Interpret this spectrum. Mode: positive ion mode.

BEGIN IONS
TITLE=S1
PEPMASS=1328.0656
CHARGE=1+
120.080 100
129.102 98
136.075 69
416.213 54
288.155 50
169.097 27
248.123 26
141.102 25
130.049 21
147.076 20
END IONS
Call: Unknown. The spectrum may be mixed. It comes off at 8.2 min. Energy setting: 35.

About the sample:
Organism or sample type: Homo sapiens
Acquired on: Thermo Orbitrap Fusion Lumos Tribrid
Method: reversed-phase positive
Time: day 28 after CAR T infusion
Material: bone marrow serum
Clinical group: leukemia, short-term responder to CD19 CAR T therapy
Treatment: CD19 CAR T cell therapy
Sample: sample source: Bone marrow serum
Data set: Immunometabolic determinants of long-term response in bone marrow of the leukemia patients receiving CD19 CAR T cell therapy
